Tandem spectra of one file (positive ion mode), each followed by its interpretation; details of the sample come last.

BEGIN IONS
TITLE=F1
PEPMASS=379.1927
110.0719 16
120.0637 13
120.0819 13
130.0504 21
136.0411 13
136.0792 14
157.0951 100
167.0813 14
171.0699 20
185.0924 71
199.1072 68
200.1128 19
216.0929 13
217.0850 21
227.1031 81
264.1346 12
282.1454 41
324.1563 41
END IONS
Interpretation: Fragments with one fitting formula: 167.0813 C8H11N2O2+, 130.0504 C5H8NO3+. RT 2.7 min.

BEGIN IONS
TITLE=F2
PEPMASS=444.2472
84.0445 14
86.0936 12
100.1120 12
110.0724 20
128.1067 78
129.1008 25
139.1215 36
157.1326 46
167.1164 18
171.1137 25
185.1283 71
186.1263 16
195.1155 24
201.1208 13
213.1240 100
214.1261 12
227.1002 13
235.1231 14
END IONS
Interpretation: Fragments with one fitting formula: 128.1067 C7H14NO+, 100.1120 C6H14N+, 84.0445 C4H6NO+. RT 2.7 min.

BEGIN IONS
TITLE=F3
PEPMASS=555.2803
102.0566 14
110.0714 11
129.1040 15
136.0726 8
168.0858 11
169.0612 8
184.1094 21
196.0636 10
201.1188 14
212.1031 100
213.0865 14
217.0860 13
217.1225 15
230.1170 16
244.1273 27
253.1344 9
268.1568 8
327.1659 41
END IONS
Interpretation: Fragments with one fitting formula: 169.0612 C7H9N2O3+, 110.0714 C5H8N3+. RT 2.7 min.

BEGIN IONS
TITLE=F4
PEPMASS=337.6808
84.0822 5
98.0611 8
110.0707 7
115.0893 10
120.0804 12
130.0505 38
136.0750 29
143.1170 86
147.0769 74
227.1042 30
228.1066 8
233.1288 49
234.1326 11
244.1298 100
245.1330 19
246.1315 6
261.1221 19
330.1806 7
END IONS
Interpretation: Fragments with one fitting formula: 120.0804 C8H10N+, 110.0707 C5H8N3+. RT 2.7 min.

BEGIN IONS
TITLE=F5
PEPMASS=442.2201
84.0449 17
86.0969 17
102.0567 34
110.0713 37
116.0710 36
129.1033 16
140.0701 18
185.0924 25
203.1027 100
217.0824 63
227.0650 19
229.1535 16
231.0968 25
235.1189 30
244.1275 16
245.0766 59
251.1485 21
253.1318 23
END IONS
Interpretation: Fragments with one fitting formula: 116.0710 C5H10NO2+, 110.0713 C5H8N3+, 86.0969 C5H12N+, 84.0449 C4H6NO+. RT 2.7 min.

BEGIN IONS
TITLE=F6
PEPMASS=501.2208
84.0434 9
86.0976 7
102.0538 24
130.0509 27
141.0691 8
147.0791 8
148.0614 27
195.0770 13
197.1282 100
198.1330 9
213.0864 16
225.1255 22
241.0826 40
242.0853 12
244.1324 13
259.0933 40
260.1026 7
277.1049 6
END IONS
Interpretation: C21H33N4O10+; most likely C21H32N4O10 as [M+H]+. No structure assigned. Likely class: Polypeptides. RT 2.8 min.
Structure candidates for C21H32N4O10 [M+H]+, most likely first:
  8% CC(C)CC(NC(=O)C1CCC(=O)N1)C(=O)NC(CCC(=O)O)C(=O)NC(CCC(=O)O)C(=O)O (in silico)
  7% CCC(C)C(NC(=O)C1CCC(=O)N1)C(=O)NC(CCC(=O)O)C(=O)NC(CCC(=O)O)C(=O)O (in silico)
  85% none of these
Fragment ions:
  141.0691: C11H9+
  195.0770: C9H11N2O3+
  197.1282: C10H17N2O2+
  213.0864: C9H13N2O4+
  225.1255: C14H15N3+•
  241.0826: C10H13N2O5+
  244.1324: C15H18NO2+
  259.0933: C10H15N2O6+
  260.1026: C13H14N3O3+

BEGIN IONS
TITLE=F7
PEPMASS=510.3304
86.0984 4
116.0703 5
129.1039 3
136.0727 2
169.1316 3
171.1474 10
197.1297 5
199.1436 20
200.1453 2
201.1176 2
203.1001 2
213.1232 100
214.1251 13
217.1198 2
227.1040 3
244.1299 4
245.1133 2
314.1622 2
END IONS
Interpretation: [M+H]+ of C25H43N5O6; probably CC(C)C(N)C(=O)NC(C(=O)NC(C(=O)N1CCCC1C(=O)N1CCCC1C(=O)O)C(C)C)C(C)C or a near isomer. RT 2.8 min.
Structure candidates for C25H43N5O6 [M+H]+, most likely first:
  75% CC(C)C(N)C(=O)NC(C(=O)NC(C(=O)N1CCCC1C(=O)N1CCCC1C(=O)O)C(C)C)C(C)C
  25% none of these
Fragment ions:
  116.0703: C5H10NO2+
  199.1436: C10H19N2O2+
  213.1232: C10H17N2O3+
  244.1299: C10H18N3O4+

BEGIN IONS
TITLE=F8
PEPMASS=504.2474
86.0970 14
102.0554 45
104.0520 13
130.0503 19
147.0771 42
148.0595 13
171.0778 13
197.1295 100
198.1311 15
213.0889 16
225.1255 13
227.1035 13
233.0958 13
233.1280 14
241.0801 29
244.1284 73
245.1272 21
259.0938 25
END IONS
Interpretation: Fragments with one fitting formula: 130.0503 C5H8NO3+, 102.0554 C4H8NO2+, 86.0970 C5H12N+. RT 2.8 min.

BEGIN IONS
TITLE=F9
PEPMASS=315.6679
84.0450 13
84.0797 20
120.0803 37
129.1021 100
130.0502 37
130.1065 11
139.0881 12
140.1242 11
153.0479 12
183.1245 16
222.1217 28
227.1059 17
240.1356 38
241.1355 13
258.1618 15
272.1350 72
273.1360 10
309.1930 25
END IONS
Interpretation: No annotation. RT 2.8 min.

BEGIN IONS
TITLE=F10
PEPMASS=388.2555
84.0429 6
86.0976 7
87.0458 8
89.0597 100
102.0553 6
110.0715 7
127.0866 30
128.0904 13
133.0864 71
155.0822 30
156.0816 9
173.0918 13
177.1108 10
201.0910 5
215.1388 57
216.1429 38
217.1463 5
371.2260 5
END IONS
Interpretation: The ion is C16H38NO9+. A better scan would help confirm this. RT 2.8 min.

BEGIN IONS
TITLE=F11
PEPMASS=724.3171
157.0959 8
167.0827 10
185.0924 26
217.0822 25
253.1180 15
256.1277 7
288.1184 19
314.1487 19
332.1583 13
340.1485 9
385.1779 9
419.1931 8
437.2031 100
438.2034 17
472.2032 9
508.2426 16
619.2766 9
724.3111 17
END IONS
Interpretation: C31H46N7O13+; most likely C31H45N7O13 as [M+H]+. No structure assigned. RT 2.8 min.
Structure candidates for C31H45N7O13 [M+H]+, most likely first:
  16% CC(NC(=O)C(CCC(=O)O)NC(=O)C(N)CO)C(=O)N1CCCC1C(=O)NC(CO)C(=O)NC(Cc1ccccc1)C(=O)NC(CO)C(=O)O (in silico)
  4% CC(NC(=O)C(CO)NC(=O)C(N)CCC(=O)O)C(=O)N1CCCC1C(=O)NC(CO)C(=O)NC(Cc1ccccc1)C(=O)NC(CO)C(=O)O (in silico)
  80% none of these
Fragment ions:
  185.0924: C8H13N2O3+
  253.1180: C12H17N2O4+
  288.1184: C11H18N3O6+
  385.1779: C22H21N6O+
  419.1931: C20H27N4O6+
  724.3111: precursor

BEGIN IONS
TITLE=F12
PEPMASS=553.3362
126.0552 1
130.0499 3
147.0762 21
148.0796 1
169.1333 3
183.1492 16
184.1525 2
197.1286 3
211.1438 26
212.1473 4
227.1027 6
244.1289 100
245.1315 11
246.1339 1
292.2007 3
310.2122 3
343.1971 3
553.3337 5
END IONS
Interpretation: Tentatively CC(C)CC(N)C(=O)N1CCCC1C(=O)NC(C(=O)N1CCCC1C(=O)NC(CCC(N)=O)C(=O)O)C(C)C or a related isomer (C26H44N6O7, [M+H]+). RT 2.8 min.
Structure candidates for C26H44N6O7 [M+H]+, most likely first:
  54% CC(C)CC(N)C(=O)N1CCCC1C(=O)NC(C(=O)N1CCCC1C(=O)NC(CCC(N)=O)C(=O)O)C(C)C
  7% CCC(C)C(N)C(=O)N1CCCC1C(=O)NC(C(=O)N1CCCC1C(=O)NC(CCC(N)=O)C(=O)O)C(C)C (in silico)
  39% none of these
Fragment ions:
  147.0762: C5H11N2O3+
  183.1492: C10H19N2O+
  211.1438: C11H19N2O2+
  227.1027: C10H15N2O4+
  244.1289: C10H18N3O4+
  553.3337: precursor

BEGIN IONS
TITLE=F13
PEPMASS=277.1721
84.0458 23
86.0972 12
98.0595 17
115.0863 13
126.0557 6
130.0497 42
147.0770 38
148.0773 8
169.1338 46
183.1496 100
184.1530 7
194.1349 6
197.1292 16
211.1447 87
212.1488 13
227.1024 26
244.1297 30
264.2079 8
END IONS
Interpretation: Unassigned. RT 2.8 min.

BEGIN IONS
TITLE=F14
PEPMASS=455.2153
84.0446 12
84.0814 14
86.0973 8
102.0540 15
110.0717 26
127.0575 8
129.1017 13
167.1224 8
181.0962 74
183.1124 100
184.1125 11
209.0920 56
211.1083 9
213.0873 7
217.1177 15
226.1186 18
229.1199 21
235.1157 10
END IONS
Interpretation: C20H31N4O8+; most likely C20H32N4O9 as [M+H-H2O]+. No structure assigned. A better scan would help confirm this. RT 2.8 min.
Structure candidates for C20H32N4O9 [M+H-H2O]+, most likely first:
  13% CC(C)C(NC(=O)C(CCC(=O)O)NC(=O)C1CCCN1C(=O)C(N)CCC(=O)O)C(=O)O (in silico)
  87% none of these
Fragment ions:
  84.0446: C4H6NO+
  84.0814: C5H10N+
  86.0973: C5H12N+
  102.0540: C4H8NO2+
  110.0717: C5H8N3+
  129.1017: C6H13N2O+
  181.0962: C9H13N2O2+
  183.1124: C9H15N2O2+
  184.1125: C13H14N+
  209.0920: C10H13N2O3+
  211.1083: C10H15N2O3+
  213.0873: C9H13N2O4+
  217.1177: C9H17N2O4+
  226.1186: C10H16N3O3+
  229.1199: C13H15N3O+•

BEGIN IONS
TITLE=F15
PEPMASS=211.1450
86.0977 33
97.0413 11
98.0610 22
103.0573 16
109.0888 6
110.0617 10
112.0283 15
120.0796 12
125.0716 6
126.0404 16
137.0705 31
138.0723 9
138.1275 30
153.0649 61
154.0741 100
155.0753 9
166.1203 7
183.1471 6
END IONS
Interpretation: Tentatively Cyclo(proline-leucine), CC(C)CC1NC(=O)C2CCCN2C1=O or a related isomer (C11H18N2O2, [M+H]+). RT 2.9 min.
Structure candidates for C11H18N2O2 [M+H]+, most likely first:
  67% Cyclo(proline-leucine), CC(C)CC1NC(=O)C2CCCN2C1=O
  33% none of these
Fragment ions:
  98.0610: C5H8NO+ loss of C6H11NO
  125.0716: C6H9N2O+ loss of C5H10O
  137.0705: C7H9N2O+ loss of C4H10O
  138.1275: C9H16N+ loss of C2H3NO2
  153.0649: C7H9N2O2+ loss of C4H10
  154.0741: C7H10N2O2+•

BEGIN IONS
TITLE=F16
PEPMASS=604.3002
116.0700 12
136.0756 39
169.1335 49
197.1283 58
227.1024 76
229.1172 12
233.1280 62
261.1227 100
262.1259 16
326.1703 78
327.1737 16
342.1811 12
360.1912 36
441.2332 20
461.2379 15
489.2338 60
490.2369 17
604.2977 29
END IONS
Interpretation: [M+H]+ of C29H41N5O9; probably beta-casochemotide-1, CC(C)C(NC(=O)C1CCCN1C(=O)C(N)Cc1ccc(O)cc1)C(=O)NC(CCC(=O)O)C(=O)N1CCCC1C(=O)O or a near isomer. RT 2.9 min.
Structure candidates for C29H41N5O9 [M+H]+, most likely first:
  74% beta-casochemotide-1, CC(C)C(NC(=O)C1CCCN1C(=O)C(N)Cc1ccc(O)cc1)C(=O)NC(CCC(=O)O)C(=O)N1CCCC1C(=O)O
  26% none of these
Fragment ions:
  116.0700: C5H10NO2+
  136.0756: C8H10NO+
  169.1335: C9H17N2O+
  197.1283: C10H17N2O2+
  227.1024: C10H15N2O4+
  229.1172: C8H15N5O3+•
  233.1280: C13H17N2O2+
  261.1227: C14H17N2O3+
  326.1703: C15H24N3O5+
  342.1811: C19H24N3O3+
  360.1912: C19H26N3O4+
  441.2332: C20H33N4O7+ loss of C9H9NO2
  461.2379: C23H33N4O6+ loss of C6H9NO3
  489.2338: C24H33N4O7+ loss of C5H9NO2
  604.2977: precursor

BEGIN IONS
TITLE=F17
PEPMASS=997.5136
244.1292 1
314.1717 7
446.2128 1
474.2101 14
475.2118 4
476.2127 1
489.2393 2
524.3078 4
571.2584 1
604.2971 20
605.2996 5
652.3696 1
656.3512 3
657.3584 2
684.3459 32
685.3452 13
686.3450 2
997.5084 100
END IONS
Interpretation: Best ion formula, uncertain: C46H69N12O13+. RT 2.9 min.
Fragment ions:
  244.1292: C10H18N3O4+
  474.2101: C21H28N7O6+
  997.5084: precursor

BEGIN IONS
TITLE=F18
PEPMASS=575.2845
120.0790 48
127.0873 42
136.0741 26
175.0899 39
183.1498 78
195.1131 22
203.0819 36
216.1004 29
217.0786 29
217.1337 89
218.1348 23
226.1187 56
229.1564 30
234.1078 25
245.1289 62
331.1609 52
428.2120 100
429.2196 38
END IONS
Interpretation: C27H39N6O8+; most likely C27H38N6O8 as [M+H]+. No structure assigned. RT 2.9 min.
Structure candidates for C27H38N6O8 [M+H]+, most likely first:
  48% NC(=O)CCC(NC(=O)C1CCCN1C(=O)C1CCCN1C(=O)C(N)Cc1ccccc1)C(=O)NC(CO)C(=O)O
  5% CC(NC(=O)CNC(=O)C1CCCN1C(=O)C1CCCN1C(=O)C(N)Cc1ccccc1)C(=O)NC(CO)C(=O)O (in silico)
  47% none of these
Fragment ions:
  127.0873: C6H11N2O+
  136.0741: C6H8N4+•
  183.1498: C10H19N2O+
  195.1131: C10H15N2O2+
  203.0819: C11H11N2O2+
  216.1004: C11H12N4O+•
  217.1337: C13H17N2O+
  226.1187: C10H16N3O3+
  229.1564: C14H19N3+•
  234.1078: C8H16N3O5+
  245.1289: C14H17N2O2+
  331.1609: C13H23N4O6+

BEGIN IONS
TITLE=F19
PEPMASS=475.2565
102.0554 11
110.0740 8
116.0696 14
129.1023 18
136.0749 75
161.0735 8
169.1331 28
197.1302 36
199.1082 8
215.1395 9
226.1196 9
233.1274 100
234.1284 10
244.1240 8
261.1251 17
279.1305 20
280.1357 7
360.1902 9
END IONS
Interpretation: C24H35N4O6+; most likely C24H34N4O6 as [M+H]+. No structure assigned. RT 2.9 min.
Structure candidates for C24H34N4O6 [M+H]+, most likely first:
  19% CC(C)C(N)C(=O)N1CCCC1C(=O)NC(Cc1ccc(O)cc1)C(=O)N1CCCC1C(=O)O (in silico)
  81% none of these
Fragment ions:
  102.0554: C4H8NO2+
  129.1023: C6H13N2O+
  136.0749: C8H10NO+
  169.1331: C9H17N2O+
  199.1082: C9H15N2O3+
  215.1395: C10H19N2O3+
  261.1251: C17H15N3+•
  279.1305: C9H19N4O6+ loss of C15H16

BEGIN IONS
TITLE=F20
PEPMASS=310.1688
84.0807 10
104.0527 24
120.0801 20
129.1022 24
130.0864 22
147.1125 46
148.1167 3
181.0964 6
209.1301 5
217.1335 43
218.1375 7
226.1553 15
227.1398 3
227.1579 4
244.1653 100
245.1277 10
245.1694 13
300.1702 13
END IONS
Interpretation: Fragments with one fitting formula: 130.0864 C6H12NO2+, 129.1022 C6H13N2O+, 84.0807 C5H10N+. RT 2.9 min.

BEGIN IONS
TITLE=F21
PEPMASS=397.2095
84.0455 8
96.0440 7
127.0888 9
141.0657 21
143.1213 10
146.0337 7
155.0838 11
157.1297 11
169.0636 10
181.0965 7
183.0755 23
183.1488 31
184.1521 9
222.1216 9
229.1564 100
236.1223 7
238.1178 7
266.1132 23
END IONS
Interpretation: C18H29N4O6+; most likely C18H28N4O6 as [M+H]+. No structure assigned. RT 2.9 min.
Fragment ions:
  96.0440: C5H6NO+
  141.0657: C6H9N2O2+
  169.0636: C10H7N3+•
  181.0965: C9H13N2O2+
  183.0755: C8H11N2O3+
  183.1488: C10H19N2O+
  229.1564: C14H19N3+•
  238.1178: C11H16N3O3+ loss of C7H13NO3
  266.1132: C12H16N3O4+ loss of C6H13NO2

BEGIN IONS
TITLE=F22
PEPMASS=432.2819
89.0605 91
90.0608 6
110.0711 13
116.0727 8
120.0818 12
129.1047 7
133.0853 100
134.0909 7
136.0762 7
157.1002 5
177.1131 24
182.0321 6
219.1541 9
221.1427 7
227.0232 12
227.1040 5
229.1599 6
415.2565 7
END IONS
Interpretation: Best ion formula, uncertain: C18H42NO10+. RT 2.9 min.
Fragment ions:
  89.0605: C4H9O2+
  133.0853: C6H13O3+
  136.0762: C8H10NO+
  157.1002: C12H13+
  177.1131: C8H17O4+

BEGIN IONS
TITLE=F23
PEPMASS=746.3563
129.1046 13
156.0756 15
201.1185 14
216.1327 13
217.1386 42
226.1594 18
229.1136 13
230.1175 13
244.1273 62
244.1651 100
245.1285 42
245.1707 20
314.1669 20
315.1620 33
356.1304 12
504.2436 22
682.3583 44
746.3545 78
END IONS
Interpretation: C35H52N7O9S+; most likely C35H51N7O9S as [M+H]+. No structure assigned. A better scan would help confirm this. RT 2.9 min.
Structure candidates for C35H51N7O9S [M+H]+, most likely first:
  13% CS(=O)CCC(NC(=O)C1CCC(=O)N1)C(=O)N1CCCC1C(=O)NC(Cc1ccccc1)C(=O)N1CCCC1C(=O)NC(CCCCN)C(=O)O (in silico)
  87% none of these
Fragment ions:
  226.1594: C16H20N+
  229.1136: C5H17N4O6+
  244.1651: C11H22N3O3+
  245.1285: C14H17N2O2+
  314.1669: C9H24N5O7+
  746.3545: precursor

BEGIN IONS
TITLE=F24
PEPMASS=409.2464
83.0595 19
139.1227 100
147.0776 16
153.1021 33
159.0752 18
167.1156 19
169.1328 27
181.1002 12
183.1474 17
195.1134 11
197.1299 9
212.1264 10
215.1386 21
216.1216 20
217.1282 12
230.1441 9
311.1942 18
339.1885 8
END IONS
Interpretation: Best ion formula, uncertain: C20H33N4O5+. This ion alone may not settle the call. RT 3.0 min.
Fragment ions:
  83.0595: C4H7N2+
  139.1227: C8H15N2+
  153.1021: C8H13N2O+
  169.1328: C9H17N2O+
  181.1002: C14H13+
  195.1134: C10H15N2O2+
  215.1386: C10H19N2O3+ loss of C10H14N2O2

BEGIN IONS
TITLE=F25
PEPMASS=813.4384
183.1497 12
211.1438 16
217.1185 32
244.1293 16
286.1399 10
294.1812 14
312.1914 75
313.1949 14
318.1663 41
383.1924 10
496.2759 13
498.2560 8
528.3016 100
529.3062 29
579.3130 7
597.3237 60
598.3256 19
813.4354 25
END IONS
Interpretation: C36H61N8O13+; most likely C36H60N8O13 as [M+H]+. No structure assigned. RT 3.0 min.
Fragment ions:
  183.1497: C10H19N2O+
  211.1438: C11H19N2O2+
  217.1185: C9H17N2O4+
  244.1293: C10H18N3O4+
  286.1399: C12H20N3O5+
  294.1812: C15H24N3O3+
  312.1914: C15H26N3O4+
  813.4354: precursor

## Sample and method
MS platform: maXis
Sample metadata: time: 12 h; setting: bioreactor; treatment: Cholic acid
Study: Bile Acid Bioreactor Samples
Keywords: Bile Acids
